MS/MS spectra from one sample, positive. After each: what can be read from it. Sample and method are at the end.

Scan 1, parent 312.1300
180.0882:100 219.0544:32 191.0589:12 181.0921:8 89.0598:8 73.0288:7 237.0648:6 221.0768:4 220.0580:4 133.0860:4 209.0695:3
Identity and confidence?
[M+H]+ of C12H17N5O5; a weak lead is N2,N2-Dimethylguanosine, CN(C)c1nc2c(ncn2C2OC(CO)C(O)C2O)c(=O)[nH]1 or something close to it. Likely class: Purine nucleosides. (p = 0.53). tR 0.8 min.
Chance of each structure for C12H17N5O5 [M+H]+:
N2,N2-Dimethylguanosine, CN(C)c1nc2c(ncn2C2OC(CO)C(O)C2O)c(=O)[nH]1 (0.17)
OCCNc1ncnc2c1ncn2C1OC(CO)C(O)C1O (0.03)
none of these (0.80)
Peaks:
73.0288 = C3H5O2+
89.0598 = C4H9O2+
180.0882 = C7H10N5O+
191.0589 = C10H9NO3+•

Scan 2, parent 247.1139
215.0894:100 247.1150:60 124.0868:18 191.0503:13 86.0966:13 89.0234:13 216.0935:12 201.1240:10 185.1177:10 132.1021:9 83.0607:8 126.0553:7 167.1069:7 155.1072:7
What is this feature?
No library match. No formula scored well. Neutral losses: C4H8 to 191.0503. tR 0.8 min.

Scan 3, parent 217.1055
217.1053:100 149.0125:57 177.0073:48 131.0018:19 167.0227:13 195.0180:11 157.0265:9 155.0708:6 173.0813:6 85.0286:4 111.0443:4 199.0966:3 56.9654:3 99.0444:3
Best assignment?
Tentative composition C9H14N4NaO+. A better scan would help confirm this. Much of the strong signal is not assigned to this ion. tR 0.8 min.

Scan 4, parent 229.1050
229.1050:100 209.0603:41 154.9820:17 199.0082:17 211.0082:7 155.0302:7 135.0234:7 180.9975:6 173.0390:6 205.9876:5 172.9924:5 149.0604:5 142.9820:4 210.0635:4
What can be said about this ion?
Ion formula C9H18NaO5+; adduct and structure open. A better scan would help confirm this. tR 0.8 min.

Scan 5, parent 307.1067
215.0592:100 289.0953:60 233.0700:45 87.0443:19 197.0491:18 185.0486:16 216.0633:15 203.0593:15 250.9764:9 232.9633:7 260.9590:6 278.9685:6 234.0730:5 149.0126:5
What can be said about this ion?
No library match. Candidate ion formulas, none certain: C10H19N4O5S+ 0.10. Neutral losses: H2O to 289.0953. Small ions: 87.0443 C4H7O2+. tR 0.8 min.

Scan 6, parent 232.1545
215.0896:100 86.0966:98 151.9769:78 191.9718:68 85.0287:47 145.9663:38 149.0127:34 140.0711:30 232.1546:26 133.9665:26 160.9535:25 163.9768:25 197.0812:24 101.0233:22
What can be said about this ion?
Tentative composition C11H22NO4+. Much of the strong signal is not assigned to this ion. tR 0.8 min.

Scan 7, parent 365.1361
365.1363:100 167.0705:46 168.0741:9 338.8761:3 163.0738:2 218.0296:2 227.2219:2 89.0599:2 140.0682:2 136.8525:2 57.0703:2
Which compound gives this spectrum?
Tentative composition C20H22NaO5+. A better scan would help confirm this. (p = 0.70). tR 0.8 min.
Peaks:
163.0738 = C8H12NaO2+
167.0705 = C9H11O3+
365.1363 = C20H22NaO5+ precursor

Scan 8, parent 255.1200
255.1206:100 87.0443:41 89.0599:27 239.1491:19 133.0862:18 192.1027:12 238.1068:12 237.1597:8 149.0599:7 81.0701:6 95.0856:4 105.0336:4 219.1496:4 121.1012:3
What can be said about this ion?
Ion C11H20NaO5+, likely [M+Na]+ of C11H20O5; structure open. A better scan would help confirm this. (p = 0.74). tR 0.8 min.
Peaks:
81.0701 = C6H9+
87.0443 = C4H7O2+
89.0599 = C4H9O2+
95.0856 = C7H11+
105.0336 = C7H5O+
121.1012 = C9H13+
133.0862 = C6H13O3+
149.0599 = C9H9O2+
255.1206 = C11H20NaO5+ precursor

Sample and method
Source: Homo sapiens
Mass spectrometer: Q Exactive
Sample metadata: method: C18 reverse phase, positive ESI, Q Exactive; time: day 4; material: feces; extract: ethanol-water (9:1)
MassIVE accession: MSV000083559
